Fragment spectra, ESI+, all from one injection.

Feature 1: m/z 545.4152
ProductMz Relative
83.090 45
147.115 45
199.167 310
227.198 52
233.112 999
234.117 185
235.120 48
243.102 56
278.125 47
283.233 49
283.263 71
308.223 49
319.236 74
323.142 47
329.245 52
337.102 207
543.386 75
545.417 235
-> Ion formula probably C32H58NaO5+. A better scan would help confirm this. Much of the strong signal is not assigned to this ion. It comes off at 11.0 min.

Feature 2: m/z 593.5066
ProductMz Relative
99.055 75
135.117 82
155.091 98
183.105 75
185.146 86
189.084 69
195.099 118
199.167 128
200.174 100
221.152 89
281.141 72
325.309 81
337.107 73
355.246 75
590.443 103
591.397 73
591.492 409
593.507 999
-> Low-mass fragments fit 135.117 C10H15+, 99.055 C4H7N2O+. Formula: undetermined. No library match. It comes off at 11.0 min.

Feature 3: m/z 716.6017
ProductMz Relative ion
283.262 999 C18H35O2+
284.269 53
307.262 431 C20H35O2+
308.266 91
309.278 54 C20H37O2+
323.258 206 C20H35O3+
713.550 166
714.564 59
-> Ion formula probably C41H82NO8+. It comes off at 11.0 min.

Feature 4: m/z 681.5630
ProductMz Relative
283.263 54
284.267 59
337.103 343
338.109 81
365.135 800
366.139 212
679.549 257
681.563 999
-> Ion formula probably C41H77O7+. This ion alone may not settle the call. It comes off at 11.0 min.

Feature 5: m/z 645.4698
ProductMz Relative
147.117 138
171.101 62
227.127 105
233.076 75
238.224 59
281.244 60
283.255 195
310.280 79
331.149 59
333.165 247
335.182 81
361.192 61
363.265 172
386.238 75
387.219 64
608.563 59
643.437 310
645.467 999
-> Low-mass fragments fit 171.101 C9H15O3+, 147.117 C11H15+. Formula: undetermined. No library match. It comes off at 11.0 min.

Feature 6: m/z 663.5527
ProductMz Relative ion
133.086 14
165.085 11
227.200 158 C14H27O2+
228.205 25
239.147 16 C10H23O6+
283.269 33
307.262 15 C20H35O2+
309.275 52
310.285 39
311.289 34
312.294 18
341.207 15
365.126 11
381.290 12
661.500 28
661.532 23
661.582 12
663.552 999 C41H75O6+ (precursor)
-> Ion formula probably C41H75O6+. A better scan would help confirm this. It comes off at 11.1 min.

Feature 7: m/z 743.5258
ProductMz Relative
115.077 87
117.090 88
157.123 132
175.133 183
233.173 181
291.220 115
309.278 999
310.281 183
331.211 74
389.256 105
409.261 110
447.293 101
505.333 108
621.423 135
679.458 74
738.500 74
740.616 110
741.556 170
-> Low-mass fragments fit 157.123 C9H17O2+. Formula: undetermined. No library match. It comes off at 11.1 min.

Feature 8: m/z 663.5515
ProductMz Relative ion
133.101 13 C10H13+
227.199 315 C14H27O2+
228.201 43
283.260 41
307.268 13
309.278 51 C20H37O2+
310.283 55
311.291 28
312.296 15
365.137 18
661.490 39
661.532 23
663.551 999 C41H75O6+ (precursor)
-> Ion formula probably C41H75O6+. A better scan would help confirm this. It comes off at 11.1 min.

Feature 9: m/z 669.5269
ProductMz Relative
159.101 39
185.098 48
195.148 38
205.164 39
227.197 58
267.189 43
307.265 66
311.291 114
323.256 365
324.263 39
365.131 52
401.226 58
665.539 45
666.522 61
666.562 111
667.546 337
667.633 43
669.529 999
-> Low-mass fragments fit 159.101 C8H15O3+. Formula: undetermined. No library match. It comes off at 11.1 min.

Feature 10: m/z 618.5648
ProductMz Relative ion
159.116 67 C12H15+
195.102 48
227.203 150
228.207 42
255.233 52
283.262 999 C18H35O2+
284.264 182
307.259 74
311.289 63
317.170 153
395.370 206
447.288 54
-> Ion formula probably C36H76NO6+. It comes off at 11.1 min.
Ranked candidates for C36H72O6 [M+NH4]+: 9% 2-(hydroxymethyl)-6-triacontan-2-yloxyoxane-3,4,5-triol, CCCCCCCCCCCCCCCCCCCCCCCCCCCCC(C)OC1OC(CO)C(O)C(O)C1O | 3% 2-[2-[2-(2-dodecoxyethoxy)ethoxy]ethoxy]ethyl hexadecanoate, CCCCCCCCCCCCCCCC(=O)OCCOCCOCCOCCOCCCCCCCCCCCC | 3% 9,10-dihydroxyoctadecyl 9,10-dihydroxyoctadecanoate, CCCCCCCCC(O)C(O)CCCCCCCCOC(=O)CCCCCCCC(O)C(O)CCCCCCCC | 85% none of these

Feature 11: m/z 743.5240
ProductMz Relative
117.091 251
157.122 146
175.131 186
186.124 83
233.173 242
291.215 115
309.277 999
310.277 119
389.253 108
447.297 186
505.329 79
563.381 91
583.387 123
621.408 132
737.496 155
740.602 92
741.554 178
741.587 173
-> Low-mass fragments fit 157.122 C9H17O2+, 117.091 C6H13O2+. Formula: undetermined. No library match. It comes off at 11.2 min.

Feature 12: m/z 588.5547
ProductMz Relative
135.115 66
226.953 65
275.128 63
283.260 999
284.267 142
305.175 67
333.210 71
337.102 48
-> Ion formula probably C35H74NO5+. A better scan would help confirm this. Much of the strong signal is not assigned to this ion. It comes off at 11.2 min.

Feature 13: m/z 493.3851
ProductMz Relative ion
197.129 44
269.140 108
270.142 56
365.152 43
381.259 660 C20H38NaO5+
382.265 81
382.364 64
447.371 37
452.315 41
477.357 36
493.386 999 C28H54NaO5+ (precursor)
-> Likely formula C28H54O5 ([M+Na]+, ion C28H54NaO5+). A better scan would help confirm this. It comes off at 11.2 min.

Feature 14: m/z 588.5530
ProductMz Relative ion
149.094 43
275.118 50
283.262 999 C18H35O2+
284.263 269
303.192 66
333.197 46
337.106 46
-> Likely formula C35H70O5 ([M+NH4]+, ion C35H74NO5+). A better scan would help confirm this. It comes off at 11.2 min.
Ranked candidates for C35H70O5 [M+NH4]+: 42% 2-[2-(2-tridecoxyethoxy)ethoxy]ethyl hexadecanoate, CCCCCCCCCCCCCCCC(=O)OCCOCCOCCOCCCCCCCCCCCCC | 58% none of these

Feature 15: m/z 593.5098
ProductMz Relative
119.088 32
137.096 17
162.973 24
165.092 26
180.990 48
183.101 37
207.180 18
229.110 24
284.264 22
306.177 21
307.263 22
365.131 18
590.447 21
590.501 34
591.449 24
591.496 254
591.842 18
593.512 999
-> Ion formula probably C35H70NaO5+. This ion alone may not settle the call. It comes off at 11.2 min.

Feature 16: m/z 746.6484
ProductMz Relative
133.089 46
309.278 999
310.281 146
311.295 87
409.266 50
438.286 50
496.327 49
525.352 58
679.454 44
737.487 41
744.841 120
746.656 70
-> Tentative formulas, best first: C43H88NO8+ (33% of fragment height). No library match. It comes off at 11.3 min.

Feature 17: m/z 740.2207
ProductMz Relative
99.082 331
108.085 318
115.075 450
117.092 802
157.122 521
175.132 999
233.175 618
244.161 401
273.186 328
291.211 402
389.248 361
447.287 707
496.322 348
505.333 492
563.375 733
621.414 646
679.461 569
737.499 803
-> Low-mass fragments fit 157.122 C9H17O2+, 115.075 C6H11O2+. Formula: undetermined. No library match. It comes off at 11.3 min.

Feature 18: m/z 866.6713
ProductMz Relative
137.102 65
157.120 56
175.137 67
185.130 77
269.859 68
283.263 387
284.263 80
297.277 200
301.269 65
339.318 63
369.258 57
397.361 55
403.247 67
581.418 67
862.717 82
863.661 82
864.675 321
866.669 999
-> Ion formula probably C48H93NNaO10+. This ion alone may not settle the call. It comes off at 11.3 min.

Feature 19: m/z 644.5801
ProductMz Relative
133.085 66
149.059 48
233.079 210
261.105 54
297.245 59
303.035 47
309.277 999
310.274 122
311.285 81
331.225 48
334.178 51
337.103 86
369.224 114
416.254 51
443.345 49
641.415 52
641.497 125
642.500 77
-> Tentative formulas, best first: C38H78NO6+ (49% of fragment height). Top candidate: [M+NH4]+ of C38H74O6. Under C38H78NO6+: peaks explained: 310.274 C19H36NO2+, 309.277 C20H37O2+, 149.059 C9H9O2+. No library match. It comes off at 11.3 min.

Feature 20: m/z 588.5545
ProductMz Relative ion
283.261 999 C18H35O2+
284.267 204
-> [M+NH4]+ of C35H70O5; a weak lead is 2-[2-(2-tridecoxyethoxy)ethoxy]ethyl hexadecanoate, CCCCCCCCCCCCCCCC(=O)OCCOCCOCCOCCCCCCCCCCCCC or something close to it. Likely class: Fatty Acyls. It comes off at 11.3 min.
Ranked candidates for C35H70O5 [M+NH4]+: 51% 2-[2-(2-tridecoxyethoxy)ethoxy]ethyl hexadecanoate, CCCCCCCCCCCCCCCC(=O)OCCOCCOCCOCCCCCCCCCCCCC | 49% none of these

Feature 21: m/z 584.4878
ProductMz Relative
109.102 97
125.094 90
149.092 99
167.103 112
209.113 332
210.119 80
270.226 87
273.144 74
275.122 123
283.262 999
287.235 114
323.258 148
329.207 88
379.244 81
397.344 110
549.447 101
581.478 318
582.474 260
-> Formula: undetermined. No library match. It comes off at 11.3 min.

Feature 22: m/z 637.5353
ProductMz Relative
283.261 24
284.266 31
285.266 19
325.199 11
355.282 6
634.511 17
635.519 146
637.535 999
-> Ion formula probably C39H73O6+. A better scan would help confirm this. It comes off at 11.3 min.

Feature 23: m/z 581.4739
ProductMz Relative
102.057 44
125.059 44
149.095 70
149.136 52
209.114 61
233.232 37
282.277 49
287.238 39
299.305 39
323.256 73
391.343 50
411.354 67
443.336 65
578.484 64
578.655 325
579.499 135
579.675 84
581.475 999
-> Composition C33H66NaO6+; not identified further. This ion alone may not settle the call. It comes off at 11.4 min.

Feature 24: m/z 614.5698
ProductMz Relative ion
99.083 70
127.146 56
143.093 54
151.094 76
175.153 57
227.192 90
266.255 72
283.263 183 C18H35O2+
301.140 72
309.277 999 C20H37O2+
310.283 230
310.351 54
311.292 123 C20H39O2+
329.208 124
420.318 59
611.488 445
611.562 56
612.483 369
-> Ion formula probably C37H76NO5+. It comes off at 11.4 min.

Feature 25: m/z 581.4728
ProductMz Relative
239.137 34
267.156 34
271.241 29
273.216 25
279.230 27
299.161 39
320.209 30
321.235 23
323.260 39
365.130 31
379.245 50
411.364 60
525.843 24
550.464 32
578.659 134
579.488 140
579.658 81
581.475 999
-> Composition C33H66NaO6+; not identified further. This ion alone may not settle the call. It comes off at 11.4 min.

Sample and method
Sample origin: Homo sapiens
Mass spectrometer: maXis
Study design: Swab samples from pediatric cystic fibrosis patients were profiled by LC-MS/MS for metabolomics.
Method: maXis LC-MS/MS
Clinical group: pediatric cystic fibrosis
Data set: Pediatric CF samples
